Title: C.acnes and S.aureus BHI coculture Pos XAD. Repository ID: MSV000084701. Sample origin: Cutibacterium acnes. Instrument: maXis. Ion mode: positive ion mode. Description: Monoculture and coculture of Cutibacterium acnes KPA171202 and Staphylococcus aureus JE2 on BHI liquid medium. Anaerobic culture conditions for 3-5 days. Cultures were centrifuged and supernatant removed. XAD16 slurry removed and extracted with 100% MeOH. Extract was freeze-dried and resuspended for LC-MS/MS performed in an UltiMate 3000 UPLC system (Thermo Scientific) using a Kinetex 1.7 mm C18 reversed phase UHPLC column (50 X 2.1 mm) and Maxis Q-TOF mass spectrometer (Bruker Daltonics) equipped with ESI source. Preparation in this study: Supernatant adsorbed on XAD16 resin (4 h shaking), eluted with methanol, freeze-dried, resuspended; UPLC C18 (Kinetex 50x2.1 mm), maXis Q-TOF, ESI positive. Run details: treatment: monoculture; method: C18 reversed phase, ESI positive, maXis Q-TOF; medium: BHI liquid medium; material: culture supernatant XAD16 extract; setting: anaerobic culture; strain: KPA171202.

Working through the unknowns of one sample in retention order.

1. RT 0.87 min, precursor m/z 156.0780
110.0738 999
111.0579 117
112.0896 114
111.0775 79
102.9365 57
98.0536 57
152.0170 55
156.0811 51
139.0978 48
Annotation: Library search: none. Candidate ion formulas, none certain: C4H15NO3P+ (46% of fragment height). Mass differences fit CO2 to 112.0896, CH3NO to 111.0579, CH2O2 to 110.0738.

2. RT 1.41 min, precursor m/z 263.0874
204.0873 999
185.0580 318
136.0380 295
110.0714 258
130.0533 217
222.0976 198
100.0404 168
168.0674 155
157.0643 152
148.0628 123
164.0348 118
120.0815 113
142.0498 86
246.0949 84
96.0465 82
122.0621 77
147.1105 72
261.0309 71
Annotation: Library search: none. Formula: undetermined. Small ions: 120.0815 C8H10N+, 110.0714 C5H8N3+, 100.0404 C4H6NO2+. Often a marker: 110.0714 (histidine immonium); isomers are possible.

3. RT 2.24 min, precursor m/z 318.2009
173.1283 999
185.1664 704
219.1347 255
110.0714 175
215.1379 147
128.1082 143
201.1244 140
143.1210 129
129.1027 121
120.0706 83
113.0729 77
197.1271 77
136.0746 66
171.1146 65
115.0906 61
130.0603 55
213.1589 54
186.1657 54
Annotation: C14H28N3O5+; most likely C14H27N3O5 as [M+H]+. No structure assigned. A better scan would help confirm this. (p = 0.93).
Annotated peaks: 219.1347 C9H19N2O4+ (C5H9NO lost) | 201.1244 C9H17N2O3+ | 185.1664 C10H21N2O+ | 171.1146 C8H15N2O2+ | 129.1027 C6H13N2O+ | 128.1082 C7H14NO+ | 110.0714 C5H8N3+

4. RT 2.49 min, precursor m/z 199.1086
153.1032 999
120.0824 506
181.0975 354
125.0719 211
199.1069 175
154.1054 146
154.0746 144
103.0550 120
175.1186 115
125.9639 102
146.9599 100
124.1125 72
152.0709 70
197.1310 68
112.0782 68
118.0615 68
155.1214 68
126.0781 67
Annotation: C9H15N2O3+; most likely C9H14N2O3 as [M+H]+. No structure assigned. (p = 0.86).
Structure candidates for C9H14N2O3 [M+H]+, most likely first: O=C1NC(CCO)C(=O)N2CCCC12 26% | none of these 74%
Annotated peaks: 199.1069 C9H15N2O3+ (precursor) | 181.0975 C9H13N2O2+ (H2O lost) | 154.0746 C7H10N2O2+• | 153.1032 C8H13N2O+ (CH2O2 lost) | 152.0709 C8H10NO2+ (CH5NO lost) | 125.0719 C6H9N2O+ (C3H6O2 lost) | 124.1125 C8H14N+ (CHNO3 lost) | 120.0824 C8H10N+ (CH5NO3 lost) | 103.0550 C8H7+ (CH8N2O3 lost)

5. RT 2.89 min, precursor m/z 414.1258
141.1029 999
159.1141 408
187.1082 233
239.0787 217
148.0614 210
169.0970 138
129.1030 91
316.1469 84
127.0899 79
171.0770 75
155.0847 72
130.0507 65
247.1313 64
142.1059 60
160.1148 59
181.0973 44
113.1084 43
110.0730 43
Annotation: C13H25N3O10P+; most likely C13H24N3O10P as [M+H]+. No structure assigned. (p = 0.90).
Structure candidates for C13H24N3O10P [M+H]+, most likely first: CC(C)C(NC(=O)C(N)COP(=O)(O)O)C(=O)NC(CCC(=O)O)C(=O)O (in silico) 19% | none of these 81%
Annotated peaks: 247.1313 C10H19N2O5+ | 187.1082 C8H15N2O3+ | 181.0973 C9H13N2O2+ | 171.0770 C7H11N2O3+ | 159.1141 C7H15N2O2+ | 155.0847 C5H16O3P+ | 148.0614 C5H10NO4+ | 141.1029 C7H13N2O+ | 130.0507 C5H8NO3+ | 129.1030 C6H13N2O+ | 113.1084 C6H13N2+

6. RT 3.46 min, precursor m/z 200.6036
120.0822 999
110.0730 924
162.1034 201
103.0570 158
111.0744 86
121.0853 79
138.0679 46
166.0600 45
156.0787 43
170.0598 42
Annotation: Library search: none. Formula: undetermined.

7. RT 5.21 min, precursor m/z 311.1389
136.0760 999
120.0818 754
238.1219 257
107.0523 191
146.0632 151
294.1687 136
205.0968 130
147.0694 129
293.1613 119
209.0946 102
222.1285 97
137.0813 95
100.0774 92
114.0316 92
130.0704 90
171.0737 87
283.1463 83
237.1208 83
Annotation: C18H19N2O3+; most likely C18H18N2O3 as [M+H]+. No structure assigned. (p = 0.81).
Structure candidates for C18H18N2O3 [M+H]+, most likely first: cyclo(L-Tyr-Phe), O=C1NC(Cc2ccc(O)cc2)C(=O)NC1Cc1ccccc1 27% | none of these 73%
Annotated peaks: 283.1463 C17H19N2O2+ (CO lost) | 222.1285 C16H16N+ (C2H3NO3 lost) | 209.0946 C10H13N2O3+ | 147.0694 C9H9NO+• | 136.0760 C8H10NO+ | 120.0818 C8H10N+ | 100.0774 C5H10NO+

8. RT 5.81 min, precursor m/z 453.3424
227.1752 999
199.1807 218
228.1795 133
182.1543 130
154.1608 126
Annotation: Composition C24H45N4O4+; not identified further. Another ion of the same compound would help confirm this.
